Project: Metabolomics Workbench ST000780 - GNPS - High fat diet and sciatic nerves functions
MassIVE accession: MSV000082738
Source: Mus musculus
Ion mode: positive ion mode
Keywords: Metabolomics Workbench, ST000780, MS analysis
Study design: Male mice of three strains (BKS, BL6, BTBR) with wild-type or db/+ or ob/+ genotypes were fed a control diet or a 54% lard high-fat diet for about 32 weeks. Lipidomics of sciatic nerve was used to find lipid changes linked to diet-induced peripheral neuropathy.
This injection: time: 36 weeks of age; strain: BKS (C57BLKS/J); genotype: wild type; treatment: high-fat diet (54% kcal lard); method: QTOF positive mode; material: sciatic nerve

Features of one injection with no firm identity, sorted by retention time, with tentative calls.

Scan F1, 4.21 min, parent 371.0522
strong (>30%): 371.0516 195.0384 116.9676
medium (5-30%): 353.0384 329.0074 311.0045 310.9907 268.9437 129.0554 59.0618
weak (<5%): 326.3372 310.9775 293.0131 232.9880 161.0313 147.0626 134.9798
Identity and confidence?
Reads as metal adduct ion. Estimated probability 0.78.

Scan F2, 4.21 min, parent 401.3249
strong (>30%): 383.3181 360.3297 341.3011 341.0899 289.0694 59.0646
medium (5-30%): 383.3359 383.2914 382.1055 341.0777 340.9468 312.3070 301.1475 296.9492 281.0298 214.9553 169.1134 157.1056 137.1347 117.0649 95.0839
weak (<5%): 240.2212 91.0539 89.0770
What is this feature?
Ion formula probably C23H45O5+. A better scan would help confirm this.

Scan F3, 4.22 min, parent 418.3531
strong (>30%): 383.3160 [C23H43O4+ (loss of H2O + NH3)]
medium (5-30%): 401.3304 341.3055 [C21H41O3+ (loss of C2H7NO2)] 117.0545 [C5H9O3+]
weak (<5%): 285.2795 267.2664 71.0882 57.0732
What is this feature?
C23H48NO5+; most likely C23H44O5 as [M+NH4]+. No structure assigned. Class: Glycerolipids. Estimated probability 0.99.

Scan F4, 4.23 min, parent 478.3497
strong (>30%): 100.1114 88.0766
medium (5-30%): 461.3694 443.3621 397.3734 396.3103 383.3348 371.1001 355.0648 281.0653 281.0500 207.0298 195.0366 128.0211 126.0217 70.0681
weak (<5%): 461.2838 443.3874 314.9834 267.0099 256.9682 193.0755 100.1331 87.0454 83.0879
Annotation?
Low-mass fragments fit 100.1114 C6H14N+, 88.0766 C4H10NO+. No formula scored well. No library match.

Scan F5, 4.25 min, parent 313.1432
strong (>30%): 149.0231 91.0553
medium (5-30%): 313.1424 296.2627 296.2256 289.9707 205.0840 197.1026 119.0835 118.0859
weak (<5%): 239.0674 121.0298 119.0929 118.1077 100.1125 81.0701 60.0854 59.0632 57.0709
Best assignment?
Low-mass fragments fit 118.0859 C5H12NO2+, 91.0553 C7H7+. Often a marker: 91.0553 (benzyl or tropylium); isomers are possible. No formula scored well. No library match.

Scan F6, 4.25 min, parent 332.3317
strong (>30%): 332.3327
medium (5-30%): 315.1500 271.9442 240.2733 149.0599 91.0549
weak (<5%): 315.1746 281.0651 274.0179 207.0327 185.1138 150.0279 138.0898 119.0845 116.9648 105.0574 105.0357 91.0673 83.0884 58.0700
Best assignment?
Ion formula probably C23H42N+. A better scan would help confirm this.

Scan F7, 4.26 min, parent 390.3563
strong (>30%): 373.3303 [C22H45O4+ (loss of NH3)] 355.3212 [C22H43O3+ (loss of H2O + NH3)]
medium (5-30%): 390.3593 [precursor] 372.0571 281.2867 [C19H37O+] 263.2713 196.0396 195.0378 116.9693
weak (<5%): 355.2829 330.0096 311.2926 299.3032 299.2928 137.1302 135.9815 134.9781 123.1191 117.9740 111.1183 109.1046 97.1016 95.0867 [C7H11+] 85.1035 83.0843 81.0734 71.0878 57.0718
Annotation?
C22H48NO4+; most likely C22H44O4 as [M+NH4]+. No structure assigned. Estimated probability 0.99.

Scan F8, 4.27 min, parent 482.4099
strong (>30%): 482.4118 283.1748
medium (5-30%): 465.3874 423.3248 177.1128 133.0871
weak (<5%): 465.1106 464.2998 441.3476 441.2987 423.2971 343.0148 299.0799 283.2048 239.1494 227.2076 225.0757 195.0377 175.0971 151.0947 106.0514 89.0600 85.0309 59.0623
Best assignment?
Losses from the precursor: NH3 to 465.3874. Low-mass fragments fit 89.0600 C4H9O2+. No formula scored well. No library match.
